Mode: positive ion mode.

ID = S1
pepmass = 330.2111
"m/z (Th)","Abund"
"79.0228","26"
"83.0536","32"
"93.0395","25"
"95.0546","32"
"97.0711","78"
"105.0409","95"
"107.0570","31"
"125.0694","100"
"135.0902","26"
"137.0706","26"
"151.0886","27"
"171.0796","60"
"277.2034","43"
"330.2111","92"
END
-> No confident formula. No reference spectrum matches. Observed at 265 s.

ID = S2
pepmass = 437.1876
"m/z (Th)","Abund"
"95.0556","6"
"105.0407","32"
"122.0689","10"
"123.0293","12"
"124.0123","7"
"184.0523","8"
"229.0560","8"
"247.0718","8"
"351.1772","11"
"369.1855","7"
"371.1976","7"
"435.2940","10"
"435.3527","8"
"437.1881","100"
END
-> No confident formula. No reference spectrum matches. Observed at 275 s.

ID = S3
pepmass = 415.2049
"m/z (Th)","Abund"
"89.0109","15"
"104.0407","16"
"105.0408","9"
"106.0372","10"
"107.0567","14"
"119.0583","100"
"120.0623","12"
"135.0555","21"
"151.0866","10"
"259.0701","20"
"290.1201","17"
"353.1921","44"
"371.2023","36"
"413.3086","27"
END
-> Fragments with one fitting formula: 151.0866 C8H11N2O+. No confident formula. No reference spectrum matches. Observed at 275 s.

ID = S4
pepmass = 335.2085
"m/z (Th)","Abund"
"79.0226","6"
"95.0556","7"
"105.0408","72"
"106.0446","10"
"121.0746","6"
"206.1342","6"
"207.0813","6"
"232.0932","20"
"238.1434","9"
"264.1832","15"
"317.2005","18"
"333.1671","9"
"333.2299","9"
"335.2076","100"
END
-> Candidate ion formulas, none certain: C17H27N4O3+, score 0.10. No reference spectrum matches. Observed at 251 s.

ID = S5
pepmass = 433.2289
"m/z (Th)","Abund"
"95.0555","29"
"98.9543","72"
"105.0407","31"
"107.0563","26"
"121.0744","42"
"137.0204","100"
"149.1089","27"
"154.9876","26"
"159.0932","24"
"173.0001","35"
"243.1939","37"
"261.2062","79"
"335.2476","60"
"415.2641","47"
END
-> No confident formula. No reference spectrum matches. Observed at 259 s.

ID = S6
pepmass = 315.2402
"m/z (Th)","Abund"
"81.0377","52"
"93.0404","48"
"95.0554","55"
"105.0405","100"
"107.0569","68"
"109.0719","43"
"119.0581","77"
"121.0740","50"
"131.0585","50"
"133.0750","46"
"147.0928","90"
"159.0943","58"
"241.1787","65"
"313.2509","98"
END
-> No confident formula. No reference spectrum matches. Observed at 272 s.

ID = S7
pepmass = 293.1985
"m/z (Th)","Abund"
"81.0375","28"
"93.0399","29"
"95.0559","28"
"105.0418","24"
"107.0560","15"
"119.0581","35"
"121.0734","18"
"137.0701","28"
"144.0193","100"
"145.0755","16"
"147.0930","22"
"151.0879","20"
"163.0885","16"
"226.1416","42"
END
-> Fragments with one fitting formula: 145.0755 C9H9N2+. No confident formula. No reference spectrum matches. Observed at 261 s.

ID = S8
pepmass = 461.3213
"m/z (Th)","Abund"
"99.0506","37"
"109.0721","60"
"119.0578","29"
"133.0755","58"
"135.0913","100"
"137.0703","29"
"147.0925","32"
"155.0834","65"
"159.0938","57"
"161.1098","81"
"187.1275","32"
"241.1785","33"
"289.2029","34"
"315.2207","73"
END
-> Fragments with one fitting formula: 135.0913 C8H11N2+, 133.0755 C8H9N2+. No confident formula. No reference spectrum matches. Observed at 272 s.

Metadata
Species: Chlorophyllum rachodes
MS platform: impact HD
Setting: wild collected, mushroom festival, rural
Material: mushroom fruiting body tissue
Extract: methanol
Dataset: Mount Pisgah Mushrooms 2019 Samples
Tags: Mushrooms, Mount Pisgah
